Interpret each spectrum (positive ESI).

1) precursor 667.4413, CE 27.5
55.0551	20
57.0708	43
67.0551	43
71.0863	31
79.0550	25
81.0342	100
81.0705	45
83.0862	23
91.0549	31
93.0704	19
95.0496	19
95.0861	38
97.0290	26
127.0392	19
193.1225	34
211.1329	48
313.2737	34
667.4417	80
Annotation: By mass alone: 127.0392 C6H7O3+, 97.0290 C5H5O2+, 95.0861 C7H11+, 95.0496 C6H7O+, 93.0704 C7H9+, 91.0549 C7H7+, 83.0862 C6H11+, 81.0705 C6H9+.

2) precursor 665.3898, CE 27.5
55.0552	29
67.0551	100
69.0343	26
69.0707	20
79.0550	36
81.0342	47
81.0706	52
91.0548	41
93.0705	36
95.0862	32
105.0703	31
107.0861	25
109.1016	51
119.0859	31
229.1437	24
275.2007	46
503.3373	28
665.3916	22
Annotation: Precursor loses C6H10O5 to 503.3373. Best ion formula, uncertain: C36H57O11+.

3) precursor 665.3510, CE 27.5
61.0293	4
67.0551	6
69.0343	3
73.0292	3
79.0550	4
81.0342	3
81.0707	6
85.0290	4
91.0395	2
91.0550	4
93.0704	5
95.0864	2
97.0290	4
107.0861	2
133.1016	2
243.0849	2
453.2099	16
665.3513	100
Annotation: C33H54NaO12+; most likely C33H54O12 as [M+Na]+. No structure assigned.

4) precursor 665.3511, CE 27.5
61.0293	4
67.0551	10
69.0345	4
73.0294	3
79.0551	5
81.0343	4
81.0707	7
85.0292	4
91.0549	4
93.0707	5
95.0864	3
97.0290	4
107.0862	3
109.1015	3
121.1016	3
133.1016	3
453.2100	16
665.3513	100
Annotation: C33H54NaO12+; most likely C33H54O12 as [M+Na]+. No structure assigned.

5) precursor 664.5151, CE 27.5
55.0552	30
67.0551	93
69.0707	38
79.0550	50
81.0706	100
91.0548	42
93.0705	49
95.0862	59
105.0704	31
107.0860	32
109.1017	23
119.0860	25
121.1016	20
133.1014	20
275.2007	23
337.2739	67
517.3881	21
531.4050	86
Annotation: Best ion formula, uncertain: C39H70NO7+.

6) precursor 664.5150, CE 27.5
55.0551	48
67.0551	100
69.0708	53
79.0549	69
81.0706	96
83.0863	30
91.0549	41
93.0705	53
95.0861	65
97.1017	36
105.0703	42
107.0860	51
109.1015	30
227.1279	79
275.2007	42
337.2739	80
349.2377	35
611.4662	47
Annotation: Best ion formula, uncertain: C39H70NO7+.

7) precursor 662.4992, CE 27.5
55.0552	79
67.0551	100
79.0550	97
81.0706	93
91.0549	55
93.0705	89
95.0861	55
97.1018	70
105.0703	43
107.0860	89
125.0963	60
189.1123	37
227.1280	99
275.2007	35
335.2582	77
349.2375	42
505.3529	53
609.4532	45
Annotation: Best ion formula, uncertain: C39H68NO7+.

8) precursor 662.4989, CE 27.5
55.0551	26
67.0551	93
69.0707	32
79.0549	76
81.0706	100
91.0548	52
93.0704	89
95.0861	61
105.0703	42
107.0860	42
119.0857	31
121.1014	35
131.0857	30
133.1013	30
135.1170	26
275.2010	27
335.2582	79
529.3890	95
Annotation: Best ion formula, uncertain: C39H68NO7+.

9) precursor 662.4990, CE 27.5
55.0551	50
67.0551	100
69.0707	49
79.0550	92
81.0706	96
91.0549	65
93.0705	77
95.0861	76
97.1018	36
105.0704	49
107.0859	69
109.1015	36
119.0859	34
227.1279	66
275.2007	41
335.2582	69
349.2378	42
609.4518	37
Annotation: Best ion formula, uncertain: C39H68NO7+.

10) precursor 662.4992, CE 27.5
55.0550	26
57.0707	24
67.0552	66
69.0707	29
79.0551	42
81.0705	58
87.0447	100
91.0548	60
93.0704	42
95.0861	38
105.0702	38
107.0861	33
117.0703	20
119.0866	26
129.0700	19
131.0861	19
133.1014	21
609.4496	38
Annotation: Best ion formula, uncertain: C39H68NO7+.

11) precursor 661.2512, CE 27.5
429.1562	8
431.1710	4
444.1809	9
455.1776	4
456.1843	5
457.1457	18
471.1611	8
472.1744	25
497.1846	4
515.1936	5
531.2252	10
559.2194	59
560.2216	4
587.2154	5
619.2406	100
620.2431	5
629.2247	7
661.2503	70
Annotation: Precursor loses C2H2O to 619.2406. Tentative formulas, best first: C35H41N4O5S2+, score 0.11.

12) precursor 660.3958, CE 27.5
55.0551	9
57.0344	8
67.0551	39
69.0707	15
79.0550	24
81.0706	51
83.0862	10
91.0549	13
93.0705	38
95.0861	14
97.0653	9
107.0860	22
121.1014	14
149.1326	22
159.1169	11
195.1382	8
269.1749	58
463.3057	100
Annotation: C33H58NO12+; most likely C33H54O12 as [M+NH4]+. No structure assigned.

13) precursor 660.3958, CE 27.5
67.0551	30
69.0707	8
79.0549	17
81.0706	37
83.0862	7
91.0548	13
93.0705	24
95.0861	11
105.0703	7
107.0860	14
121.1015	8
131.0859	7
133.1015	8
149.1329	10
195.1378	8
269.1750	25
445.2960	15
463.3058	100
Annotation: C33H58NO12+; most likely C33H54O12 as [M+NH4]+. No structure assigned.

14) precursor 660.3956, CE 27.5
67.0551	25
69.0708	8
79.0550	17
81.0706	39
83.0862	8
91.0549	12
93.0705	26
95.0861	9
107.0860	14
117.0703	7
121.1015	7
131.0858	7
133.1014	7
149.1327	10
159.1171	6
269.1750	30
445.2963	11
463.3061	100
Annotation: C33H58NO12+; most likely C33H54O12 as [M+NH4]+. No structure assigned.

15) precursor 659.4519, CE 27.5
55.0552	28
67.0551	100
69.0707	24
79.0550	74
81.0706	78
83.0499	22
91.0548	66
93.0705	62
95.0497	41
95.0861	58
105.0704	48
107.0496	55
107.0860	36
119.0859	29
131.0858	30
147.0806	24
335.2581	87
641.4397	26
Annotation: C39H63O8+; most likely C39H62O8 as [M+H]+. No structure assigned.

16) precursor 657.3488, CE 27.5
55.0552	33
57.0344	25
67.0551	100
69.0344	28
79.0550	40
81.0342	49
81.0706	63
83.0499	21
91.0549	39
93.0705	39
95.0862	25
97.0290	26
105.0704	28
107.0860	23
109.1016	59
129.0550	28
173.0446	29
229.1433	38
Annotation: By mass alone: 173.0446 C7H9O5+, 129.0550 C6H9O3+, 109.1016 C8H13+, 105.0704 C8H9+, 97.0290 C5H5O2+, 95.0862 C7H11+, 93.0705 C7H9+, 91.0549 C7H7+.

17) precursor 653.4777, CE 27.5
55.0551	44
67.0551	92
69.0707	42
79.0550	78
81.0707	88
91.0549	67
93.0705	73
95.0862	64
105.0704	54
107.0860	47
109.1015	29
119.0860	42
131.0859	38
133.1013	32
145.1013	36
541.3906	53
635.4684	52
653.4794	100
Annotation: Precursor loses H2O to 635.4684. By mass alone: 145.1013 C11H13+, 131.0859 C10H11+, 119.0860 C9H11+, 107.0860 C8H11+, 105.0704 C8H9+, 95.0862 C7H11+, 93.0705 C7H9+, 91.0549 C7H7+.

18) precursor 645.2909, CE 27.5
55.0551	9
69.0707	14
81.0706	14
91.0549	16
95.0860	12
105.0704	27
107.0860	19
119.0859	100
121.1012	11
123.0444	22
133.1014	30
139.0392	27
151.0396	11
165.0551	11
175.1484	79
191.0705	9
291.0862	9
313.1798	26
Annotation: Best ion formula, uncertain: C34H45O12+.

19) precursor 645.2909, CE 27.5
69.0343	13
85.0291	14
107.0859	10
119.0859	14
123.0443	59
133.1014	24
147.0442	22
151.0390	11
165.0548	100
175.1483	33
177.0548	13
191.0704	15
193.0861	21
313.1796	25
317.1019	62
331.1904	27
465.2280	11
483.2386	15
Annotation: Precursor loses C6H10O5 to 483.2386, C6H12O6 to 465.2280. C34H45O12+; most likely C34H44O12 as [M+H]+. No structure assigned.

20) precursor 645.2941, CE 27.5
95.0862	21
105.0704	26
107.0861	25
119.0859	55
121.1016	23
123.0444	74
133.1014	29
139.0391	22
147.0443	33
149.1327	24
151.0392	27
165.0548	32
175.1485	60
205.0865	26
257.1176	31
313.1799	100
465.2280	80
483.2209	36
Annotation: C34H45O12+; most likely C34H44O12 as [M+H]+. No structure assigned.

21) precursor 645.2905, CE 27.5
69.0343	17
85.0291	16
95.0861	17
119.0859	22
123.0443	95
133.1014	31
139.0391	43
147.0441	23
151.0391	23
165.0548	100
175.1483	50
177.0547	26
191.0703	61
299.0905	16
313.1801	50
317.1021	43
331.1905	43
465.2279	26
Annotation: Precursor loses C6H12O6 to 465.2279. C34H45O12+; most likely C34H44O12 as [M+H]+. No structure assigned.

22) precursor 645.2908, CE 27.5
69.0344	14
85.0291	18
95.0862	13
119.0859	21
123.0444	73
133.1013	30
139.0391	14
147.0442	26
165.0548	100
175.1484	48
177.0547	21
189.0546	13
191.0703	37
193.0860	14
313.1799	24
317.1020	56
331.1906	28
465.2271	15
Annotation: Precursor loses C6H12O6 to 465.2271. C34H45O12+; most likely C34H44O12 as [M+H]+. No structure assigned.

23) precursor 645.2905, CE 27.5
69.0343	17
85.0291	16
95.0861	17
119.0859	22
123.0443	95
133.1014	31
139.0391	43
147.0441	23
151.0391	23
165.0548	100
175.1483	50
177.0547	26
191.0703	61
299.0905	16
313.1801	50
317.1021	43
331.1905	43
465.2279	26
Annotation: Precursor loses C6H12O6 to 465.2279. C34H45O12+; most likely C34H44O12 as [M+H]+. No structure assigned.

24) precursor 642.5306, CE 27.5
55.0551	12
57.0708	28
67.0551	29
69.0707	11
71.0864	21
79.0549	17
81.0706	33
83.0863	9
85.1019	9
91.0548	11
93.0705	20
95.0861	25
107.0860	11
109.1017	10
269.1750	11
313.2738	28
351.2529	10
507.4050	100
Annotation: By mass alone: 109.1017 C8H13+, 107.0860 C8H11+, 95.0861 C7H11+, 93.0705 C7H9+, 91.0548 C7H7+.

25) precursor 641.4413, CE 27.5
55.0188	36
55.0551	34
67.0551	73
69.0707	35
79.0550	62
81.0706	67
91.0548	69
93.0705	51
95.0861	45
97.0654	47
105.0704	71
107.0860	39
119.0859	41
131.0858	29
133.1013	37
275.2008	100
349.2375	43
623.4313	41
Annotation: Precursor loses H2O to 623.4313. Best ion formula, uncertain: C39H61O7+.
Structure candidates for C39H60O7 [M+H]+, most likely first: CCC=CCC1C(=O)C=CC1CCCCCCCC(=O)OCC(CO)OC(=O)CCCCCCCC1C=CC(=O)C1CC=CCC (in silico) (0.13); CCC=CCC1C(=O)C=CC1CCCCCCCC(=O)OCC(O)COC(=O)CCCCCCCC1C=CC(=O)C1CC=CCC (in silico) (0.04); none of these (0.83)

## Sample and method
Study organism: Saraca dives
MS platform: Q Exactive
Title: Reference metabolome of Saraca dives, several tissues, redundant spectra removed
